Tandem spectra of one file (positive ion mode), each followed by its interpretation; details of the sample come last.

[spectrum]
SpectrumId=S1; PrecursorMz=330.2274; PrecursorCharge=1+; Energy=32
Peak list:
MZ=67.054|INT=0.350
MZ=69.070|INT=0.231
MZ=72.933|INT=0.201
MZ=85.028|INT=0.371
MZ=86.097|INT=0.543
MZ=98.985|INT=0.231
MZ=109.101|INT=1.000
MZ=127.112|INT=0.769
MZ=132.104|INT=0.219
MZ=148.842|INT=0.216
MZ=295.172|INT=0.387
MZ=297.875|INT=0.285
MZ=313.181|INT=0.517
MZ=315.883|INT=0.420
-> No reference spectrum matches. Tentative formulas, best first: C17H32NO5+, score 0.47. Small ions: 127.112 C8H15O+, 109.101 C8H13+, 86.097 C5H12N+, 69.070 C5H9+, 67.054 C5H7+. Possible markers: 86.097 (leucine or isoleucine immonium). Elutes at 536 s.

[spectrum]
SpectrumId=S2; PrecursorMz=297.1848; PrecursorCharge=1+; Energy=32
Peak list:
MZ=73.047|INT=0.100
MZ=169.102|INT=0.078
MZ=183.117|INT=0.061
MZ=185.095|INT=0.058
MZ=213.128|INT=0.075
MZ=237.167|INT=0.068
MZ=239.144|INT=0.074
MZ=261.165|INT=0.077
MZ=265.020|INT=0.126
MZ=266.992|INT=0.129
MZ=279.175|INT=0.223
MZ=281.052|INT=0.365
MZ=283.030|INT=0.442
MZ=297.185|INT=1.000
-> Ion formula probably C20H25O2+. The spectrum may be mixed. Elutes at 536 s.

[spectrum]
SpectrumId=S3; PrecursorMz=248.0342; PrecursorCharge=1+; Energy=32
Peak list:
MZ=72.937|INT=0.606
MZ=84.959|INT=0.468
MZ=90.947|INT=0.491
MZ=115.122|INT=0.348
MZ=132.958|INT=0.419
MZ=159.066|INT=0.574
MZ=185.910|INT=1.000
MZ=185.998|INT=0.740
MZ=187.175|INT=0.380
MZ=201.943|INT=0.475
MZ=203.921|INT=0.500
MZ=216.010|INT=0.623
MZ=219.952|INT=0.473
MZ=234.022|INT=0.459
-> Reads as inorganic or metal-containing ion. Estimated probability 0.80. Elutes at 536 s.

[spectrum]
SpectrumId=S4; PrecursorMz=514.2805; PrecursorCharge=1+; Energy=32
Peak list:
MZ=107.048|INT=0.015
MZ=147.044|INT=0.016 C9H7O2+
MZ=165.053|INT=0.020
MZ=180.052|INT=0.023
MZ=182.081|INT=0.018 C9H12NO3+
MZ=234.077|INT=0.014 C12H12NO4+
MZ=234.150|INT=0.015 C14H20NO2+
MZ=256.135|INT=0.035
MZ=272.128|INT=0.039 C16H18NO3+
MZ=350.237|INT=0.016
MZ=450.261|INT=0.019 C25H38O7+•
MZ=468.275|INT=0.055 C28H38NO5+ loss of CH2O2
MZ=496.279|INT=0.054
MZ=514.280|INT=1.000 C29H40NO7+ (precursor)
-> Ion formula probably C29H40NO7+. This scan alone may not settle the call. Estimated probability 0.87. Elutes at 537 s.

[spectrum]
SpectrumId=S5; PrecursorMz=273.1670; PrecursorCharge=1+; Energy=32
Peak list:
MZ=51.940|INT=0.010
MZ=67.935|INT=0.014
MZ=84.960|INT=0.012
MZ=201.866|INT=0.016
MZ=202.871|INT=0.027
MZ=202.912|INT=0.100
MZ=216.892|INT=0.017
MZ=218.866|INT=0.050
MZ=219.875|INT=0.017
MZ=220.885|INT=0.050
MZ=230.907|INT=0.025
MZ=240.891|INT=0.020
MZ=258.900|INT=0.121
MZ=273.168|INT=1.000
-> Reads as inorganic or metal-containing ion. Estimated probability 0.80. Elutes at 537 s.

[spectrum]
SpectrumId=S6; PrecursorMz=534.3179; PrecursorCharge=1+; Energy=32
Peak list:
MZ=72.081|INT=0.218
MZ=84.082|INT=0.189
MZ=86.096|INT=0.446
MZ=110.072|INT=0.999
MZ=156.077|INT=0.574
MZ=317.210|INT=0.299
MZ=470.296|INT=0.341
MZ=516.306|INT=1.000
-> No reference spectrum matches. Tentative formulas, best first: C28H44N3O7+, score 0.62; C29H48N3O2S2+, score 0.38. If right, neutral C28H43N3O7, [M+H]+. Assuming C28H44N3O7+: fragment formulas: 516.306 C28H42N3O6+, 156.077 C6H10N3O2+, 110.072 C5H8N3+, 86.096 C5H12N+, 84.082 C5H10N+, 72.081 C4H10N+. Neutral losses: H2O to 516.306. Elutes at 537 s.

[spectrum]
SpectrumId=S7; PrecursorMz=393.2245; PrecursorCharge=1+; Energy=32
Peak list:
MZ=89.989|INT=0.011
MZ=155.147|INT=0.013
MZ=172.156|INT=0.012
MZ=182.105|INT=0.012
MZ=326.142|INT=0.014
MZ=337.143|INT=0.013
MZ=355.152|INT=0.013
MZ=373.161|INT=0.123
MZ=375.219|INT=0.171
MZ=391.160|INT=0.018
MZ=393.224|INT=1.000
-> Ion formula probably C20H34NaO6+. This scan alone may not settle the call. Elutes at 537 s.

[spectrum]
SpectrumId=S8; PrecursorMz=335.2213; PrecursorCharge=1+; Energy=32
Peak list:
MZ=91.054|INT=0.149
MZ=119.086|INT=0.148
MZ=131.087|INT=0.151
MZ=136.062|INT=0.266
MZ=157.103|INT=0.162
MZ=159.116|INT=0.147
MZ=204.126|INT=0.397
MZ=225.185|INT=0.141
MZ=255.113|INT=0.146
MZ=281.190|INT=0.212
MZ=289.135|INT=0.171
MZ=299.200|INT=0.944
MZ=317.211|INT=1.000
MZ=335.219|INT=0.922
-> Composition C20H31O4+; not identified further. Elutes at 538 s.

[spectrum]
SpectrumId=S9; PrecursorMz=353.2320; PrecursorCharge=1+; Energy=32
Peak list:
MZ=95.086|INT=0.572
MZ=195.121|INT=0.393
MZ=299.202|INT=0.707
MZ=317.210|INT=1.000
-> Composition C20H33O5+; not identified further. Elutes at 538 s.

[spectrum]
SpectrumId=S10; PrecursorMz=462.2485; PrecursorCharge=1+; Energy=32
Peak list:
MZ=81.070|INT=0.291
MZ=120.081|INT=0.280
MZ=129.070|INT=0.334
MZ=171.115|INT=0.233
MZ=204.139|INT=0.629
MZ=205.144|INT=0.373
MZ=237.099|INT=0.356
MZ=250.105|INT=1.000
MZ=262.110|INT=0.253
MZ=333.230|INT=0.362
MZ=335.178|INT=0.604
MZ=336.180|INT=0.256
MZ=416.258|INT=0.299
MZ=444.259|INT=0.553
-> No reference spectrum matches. Formula: undetermined. Small ions: 129.070 C10H9+, 120.081 C8H10N+, 81.070 C6H9+. Possible markers: 120.081 (phenylalanine immonium). The spectrum may be mixed. Elutes at 538 s.

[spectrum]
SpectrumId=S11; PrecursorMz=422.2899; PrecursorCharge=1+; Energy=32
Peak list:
MZ=81.070|INT=0.089 C6H9+
MZ=99.081|INT=0.044 C6H11O+
MZ=107.073|INT=0.054 C7H9N+•
MZ=150.093|INT=0.034
MZ=151.099|INT=0.146 C9H13NO+•
MZ=152.108|INT=0.058 C9H14NO+
MZ=306.206|INT=0.321 C18H28NO3+ loss of C6H12O2
MZ=306.279|INT=0.029 C20H36NO+ loss of C4H4O4
MZ=332.107|INT=0.050
MZ=386.121|INT=0.056
MZ=404.128|INT=0.281
MZ=404.280|INT=0.080 C24H38NO4+ loss of H2O
MZ=405.131|INT=0.048
MZ=422.292|INT=1.000 C24H40NO5+ (precursor)
-> Ion formula probably C24H40NO5+. This scan alone may not settle the call. Estimated probability 0.83. Elutes at 538 s.

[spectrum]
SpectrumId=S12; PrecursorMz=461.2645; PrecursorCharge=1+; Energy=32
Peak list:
MZ=120.081|INT=0.023 C8H10N+
MZ=130.050|INT=0.034 C5H8NO3+
MZ=131.085|INT=0.026 C10H11+
MZ=143.086|INT=0.021 C11H11+
MZ=155.085|INT=0.029 C12H11+
MZ=204.137|INT=0.072
MZ=249.124|INT=0.026 C13H17N2O3+
MZ=297.185|INT=0.043 C20H25O2+ loss of C5H12N2O4
MZ=315.197|INT=0.041 C23H25N+•
MZ=332.225|INT=0.038 C23H28N2+•
MZ=334.192|INT=0.040 C23H26O2+•
MZ=416.246|INT=0.022
MZ=444.242|INT=0.036
MZ=461.265|INT=1.000 C25H37N2O6+ (precursor)
-> Ion C25H37N2O6+, likely [M+H]+ of C25H36N2O6; structure open. Estimated probability 0.74. Elutes at 539 s.
Candidates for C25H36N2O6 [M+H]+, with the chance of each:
- Platencin A5, C=C1CC23C=CC(=O)C(C)(CCCC(C)C(=O)NC(CCC(N)=O)C(=O)O)C2CC1CC3O (19%)
- NC(=O)CCC(NC(=O)CCCC=CCC1C=CC(=O)C1=CC=CCCCCCO)C(=O)O (in silico) (3%)
- other (78%)

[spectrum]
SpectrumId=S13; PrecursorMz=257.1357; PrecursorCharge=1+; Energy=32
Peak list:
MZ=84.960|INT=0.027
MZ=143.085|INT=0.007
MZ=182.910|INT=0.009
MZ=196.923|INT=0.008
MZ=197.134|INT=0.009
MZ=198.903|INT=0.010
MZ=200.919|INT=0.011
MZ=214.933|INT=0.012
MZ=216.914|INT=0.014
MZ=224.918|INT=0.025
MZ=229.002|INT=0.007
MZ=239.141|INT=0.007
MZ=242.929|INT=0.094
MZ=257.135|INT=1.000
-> Reads as inorganic or metal-containing ion. Estimated probability 0.80. Elutes at 539 s.

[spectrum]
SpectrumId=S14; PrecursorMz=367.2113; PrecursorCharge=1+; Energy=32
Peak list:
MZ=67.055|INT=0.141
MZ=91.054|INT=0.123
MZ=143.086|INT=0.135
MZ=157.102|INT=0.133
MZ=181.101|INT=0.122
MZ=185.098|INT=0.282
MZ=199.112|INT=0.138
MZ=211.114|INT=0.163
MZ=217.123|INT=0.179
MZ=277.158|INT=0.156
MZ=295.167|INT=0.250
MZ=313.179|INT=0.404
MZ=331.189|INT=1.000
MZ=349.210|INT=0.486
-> Ion C20H31O6+, likely [M+H]+ of C20H30O6; structure open. Elutes at 539 s.

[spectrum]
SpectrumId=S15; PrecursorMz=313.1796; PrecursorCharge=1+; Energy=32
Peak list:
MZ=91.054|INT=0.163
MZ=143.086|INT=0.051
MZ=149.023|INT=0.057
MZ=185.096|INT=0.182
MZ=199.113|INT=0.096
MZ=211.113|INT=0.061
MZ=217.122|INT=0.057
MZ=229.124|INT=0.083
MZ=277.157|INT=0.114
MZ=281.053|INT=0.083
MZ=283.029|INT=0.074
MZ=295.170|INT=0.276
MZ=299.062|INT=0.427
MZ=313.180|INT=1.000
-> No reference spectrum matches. Formula: undetermined. Neutral losses: H2O to 295.170. Small ions: 143.086 C11H11+, 91.054 C7H7+. Possible markers: 91.054 (benzyl or tropylium). Elutes at 539 s.

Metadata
Species: Homo sapiens
Mass spectrometer: Thermo Q Exactive HF-X Orbitrap
Preparation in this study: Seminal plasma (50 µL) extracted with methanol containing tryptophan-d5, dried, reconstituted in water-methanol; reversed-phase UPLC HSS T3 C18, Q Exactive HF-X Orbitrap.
Clinical group: normal semen quality
Material: seminal plasma
Birth outcome: Not-live birth
Sample metadata: seminal quality: NSQ
Dataset: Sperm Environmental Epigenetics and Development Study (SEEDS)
